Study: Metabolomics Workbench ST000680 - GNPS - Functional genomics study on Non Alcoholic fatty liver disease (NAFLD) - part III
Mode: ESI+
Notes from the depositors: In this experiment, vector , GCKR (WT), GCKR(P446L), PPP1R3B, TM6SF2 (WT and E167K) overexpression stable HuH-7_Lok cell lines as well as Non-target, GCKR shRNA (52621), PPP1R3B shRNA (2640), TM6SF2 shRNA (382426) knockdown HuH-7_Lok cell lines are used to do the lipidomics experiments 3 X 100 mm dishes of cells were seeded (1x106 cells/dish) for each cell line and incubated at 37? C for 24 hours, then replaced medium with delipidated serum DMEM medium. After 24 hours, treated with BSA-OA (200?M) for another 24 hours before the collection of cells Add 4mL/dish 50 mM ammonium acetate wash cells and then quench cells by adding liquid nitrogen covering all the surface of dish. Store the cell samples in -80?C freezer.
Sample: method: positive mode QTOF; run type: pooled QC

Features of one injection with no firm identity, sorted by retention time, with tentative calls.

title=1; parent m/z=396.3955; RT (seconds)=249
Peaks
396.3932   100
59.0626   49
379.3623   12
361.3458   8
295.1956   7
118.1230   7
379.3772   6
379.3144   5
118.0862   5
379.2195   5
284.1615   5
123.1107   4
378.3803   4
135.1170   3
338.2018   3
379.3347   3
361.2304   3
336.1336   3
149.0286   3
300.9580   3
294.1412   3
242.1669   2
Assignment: By mass alone: 135.1170 C10H15+, 118.1230 C6H16NO+, 118.0862 C5H12NO2+.

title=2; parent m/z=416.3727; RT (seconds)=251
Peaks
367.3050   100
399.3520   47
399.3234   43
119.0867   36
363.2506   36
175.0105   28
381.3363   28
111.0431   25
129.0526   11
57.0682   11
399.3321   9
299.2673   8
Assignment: Ion formula probably C24H50NO4+. This scan alone may not settle the call.

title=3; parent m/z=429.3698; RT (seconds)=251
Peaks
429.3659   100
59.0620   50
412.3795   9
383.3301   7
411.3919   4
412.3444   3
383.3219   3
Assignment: Ion formula probably C24H49N2O4+. This ion alone may not settle the call.

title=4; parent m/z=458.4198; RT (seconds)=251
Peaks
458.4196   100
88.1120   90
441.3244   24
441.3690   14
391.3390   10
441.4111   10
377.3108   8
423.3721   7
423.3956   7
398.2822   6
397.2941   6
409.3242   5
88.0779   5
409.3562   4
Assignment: By mass alone: 88.1120 C5H14N+. Formula candidates: C27H56NO4+ (score 0.21, explains 32%).

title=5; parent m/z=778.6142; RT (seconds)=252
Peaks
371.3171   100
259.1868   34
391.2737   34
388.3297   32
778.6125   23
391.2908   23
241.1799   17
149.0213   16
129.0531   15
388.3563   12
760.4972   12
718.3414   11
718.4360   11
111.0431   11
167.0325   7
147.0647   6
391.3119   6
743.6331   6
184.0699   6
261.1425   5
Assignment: Ion formula probably C46H84NO8+. This ion alone may not settle the call. Estimated probability 0.62.
Annotated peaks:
  778.6125: precursor
  391.2737: C23H37NO4+•
  388.3563: C26H46NO+
  241.1799: C14H25O3+
  167.0325: C8H7O4+
  147.0647: C6H11O4+
  111.0431: C6H7O2+

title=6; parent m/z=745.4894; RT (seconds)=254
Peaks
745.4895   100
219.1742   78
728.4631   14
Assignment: [M+NH4]+ of C44H61N3O6; best candidate, uncertain: CC(C)(C)c1cc(Cn2c(=O)n(Cc3cc(C(C)(C)C)c(O)c(C(C)(C)C)c3)c(=O)n(Cc3cc(C(C)(C)C)c(O)c(C(C)(C)C)c3)c2=O)ccc1O. Likely class: Benzene and substituted derivatives. Estimated probability 0.67.
Candidates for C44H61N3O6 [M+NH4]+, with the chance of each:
  CC(C)(C)c1cc(Cn2c(=O)n(Cc3cc(C(C)(C)C)c(O)c(C(C)(C)C)c3)c(=O)n(Cc3cc(C(C)(C)C)c(O)c(C(C)(C)C)c3)c2=O)ccc1O: 0.67
  not listed: 0.33
Annotated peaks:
  745.4895: precursor
  728.4631: C44H62N3O6+ (NH3 lost)
  219.1742: C15H23O+

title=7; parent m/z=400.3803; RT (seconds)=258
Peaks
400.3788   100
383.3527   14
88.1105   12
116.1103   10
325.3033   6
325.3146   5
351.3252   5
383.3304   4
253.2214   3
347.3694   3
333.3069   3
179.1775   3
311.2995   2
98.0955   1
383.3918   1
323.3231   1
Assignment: Ion formula probably C24H50NO3+. This scan alone may not settle the call.

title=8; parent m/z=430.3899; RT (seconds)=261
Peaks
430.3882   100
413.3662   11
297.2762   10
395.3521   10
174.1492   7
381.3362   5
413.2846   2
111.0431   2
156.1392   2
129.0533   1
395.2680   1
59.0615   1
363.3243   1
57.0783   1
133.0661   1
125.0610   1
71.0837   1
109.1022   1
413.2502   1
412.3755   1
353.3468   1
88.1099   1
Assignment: Ion formula probably C25H52NO4+. This scan alone may not settle the call.

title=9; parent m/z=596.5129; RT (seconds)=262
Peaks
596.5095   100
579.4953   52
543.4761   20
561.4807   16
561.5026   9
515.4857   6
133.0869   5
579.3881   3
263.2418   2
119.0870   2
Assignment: Ion formula probably C32H70NO8+. This scan alone may not settle the call.

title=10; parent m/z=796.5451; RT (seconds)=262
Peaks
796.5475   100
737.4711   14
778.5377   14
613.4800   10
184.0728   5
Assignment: Tentatively the lipid PC 34:2;O (C42H80NO9P, [M+Na]+). This ion alone may not settle the call. Estimated probability 0.69.
Annotated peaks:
  796.5475: precursor
  778.5377: C42H78NNaO8P+ (H2O lost)
  737.4711: C39H71NaO9P+ (C3H9N lost)

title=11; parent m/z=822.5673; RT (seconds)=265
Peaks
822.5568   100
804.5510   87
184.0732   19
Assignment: Likely the lipid PC 38:6;O (C46H80NO9P, [M+H]+). Estimated probability 0.83.
Annotated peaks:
  822.5568: precursor
  804.5510: C46H79NO8P+ (H2O lost)
  184.0732: C5H15NO4P+

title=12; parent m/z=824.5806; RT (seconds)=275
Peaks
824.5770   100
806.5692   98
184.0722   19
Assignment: Tentatively the lipid PC O-38:6;O2 (C46H82NO9P, [M+H]+). Estimated probability 0.53.
Annotated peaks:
  824.5770: precursor
  806.5692: C46H81NO8P+ (H2O lost)
  184.0722: C5H15NO4P+

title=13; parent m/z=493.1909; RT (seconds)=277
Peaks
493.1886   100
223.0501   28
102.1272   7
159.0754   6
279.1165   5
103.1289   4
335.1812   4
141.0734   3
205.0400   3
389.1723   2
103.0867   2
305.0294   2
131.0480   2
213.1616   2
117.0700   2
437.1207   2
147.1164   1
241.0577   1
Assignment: By mass alone: 159.0754 C6H11N2O3+, 147.1164 C11H15+, 117.0700 C9H9+, 103.0867 C4H11N2O+, 102.1272 C6H16N+.

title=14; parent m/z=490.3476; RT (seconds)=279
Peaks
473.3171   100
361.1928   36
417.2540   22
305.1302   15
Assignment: Ion formula probably C29H49NO3P+. Estimated probability 0.64.
Candidates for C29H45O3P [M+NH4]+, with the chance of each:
  bis(2,4-ditert-butylphenyl) methyl phosphite, COP(Oc1ccc(C(C)(C)C)cc1C(C)(C)C)Oc1ccc(C(C)(C)C)cc1C(C)(C)C: 0.30
  CC(C)(C)c1ccc(OP(C)(=O)Oc2ccc(C(C)(C)C)cc2C(C)(C)C)c(C(C)(C)C)c1: 0.11
  not listed: 0.59
Annotated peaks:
  473.3171: C29H46O3P+ (NH3 lost)
  417.2540: C25H38O3P+ (C4H11N lost)
  361.1928: C21H30O3P+ (C8H19N lost)
  305.1302: C17H22O3P+ (C12H27N lost)

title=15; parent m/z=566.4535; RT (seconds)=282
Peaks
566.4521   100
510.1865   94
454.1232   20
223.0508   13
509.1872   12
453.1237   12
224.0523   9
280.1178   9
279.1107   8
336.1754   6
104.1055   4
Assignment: Ion formula probably C30H65NO6P+.

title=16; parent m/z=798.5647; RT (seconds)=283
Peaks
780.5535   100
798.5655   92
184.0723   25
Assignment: Ion C44H81NO9P+, likely [M+H]+ of C44H80NO9P; structure open. Estimated probability 0.89.
Annotated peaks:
  798.5655: precursor
  780.5535: C44H79NO8P+ (H2O lost)
  184.0723: C5H15NO4P+

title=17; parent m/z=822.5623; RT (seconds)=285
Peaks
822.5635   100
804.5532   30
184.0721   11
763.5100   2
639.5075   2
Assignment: Likely the lipid PC 38:6;O (C46H80NO9P, [M+H]+). Estimated probability 0.82.
Annotated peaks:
  822.5635: precursor
  804.5532: C46H79NO8P+ (H2O lost)
  184.0721: C5H15NO4P+

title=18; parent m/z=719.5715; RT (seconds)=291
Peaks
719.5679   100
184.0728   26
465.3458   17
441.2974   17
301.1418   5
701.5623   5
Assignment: Ion C39H80N2O7P+, likely [M+H]+ of C39H79N2O7P; structure open. This scan alone may not settle the call. Estimated probability 0.84.
Annotated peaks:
  719.5679: precursor
  701.5623: C39H78N2O6P+ (H2O lost)
  465.3458: C23H50N2O5P+
  441.2974: C21H46O7P+
  184.0728: C5H15NO4P+

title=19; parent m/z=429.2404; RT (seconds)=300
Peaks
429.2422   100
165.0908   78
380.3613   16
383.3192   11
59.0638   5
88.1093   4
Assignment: Ion C24H38KO4+, likely [M+K]+ of C24H38O4; structure open. This ion alone may not settle the call. Estimated probability 0.73.
Annotated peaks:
  429.2422: precursor
  165.0908: C10H13O2+

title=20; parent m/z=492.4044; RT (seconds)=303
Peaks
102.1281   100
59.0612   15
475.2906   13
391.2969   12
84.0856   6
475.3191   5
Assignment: By mass alone: 102.1281 C6H16N+, 59.0612 C2H7N2+.

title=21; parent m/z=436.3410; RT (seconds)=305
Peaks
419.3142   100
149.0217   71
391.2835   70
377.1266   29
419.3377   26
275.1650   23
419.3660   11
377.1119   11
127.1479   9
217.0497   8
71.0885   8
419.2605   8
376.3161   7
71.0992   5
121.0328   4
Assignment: Precursor loses NH3 to 419.3142, C2H7N to 391.2835. By mass alone: 127.1479 C9H19+.

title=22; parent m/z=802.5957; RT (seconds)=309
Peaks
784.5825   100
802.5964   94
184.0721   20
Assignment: Likely the lipid PC 36:2;O (C44H84NO9P, [M+H]+). This scan alone may not settle the call. Estimated probability 0.72.
Annotated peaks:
  802.5964: precursor
  784.5825: C44H83NO8P+ (H2O lost)
  184.0721: C5H15NO4P+
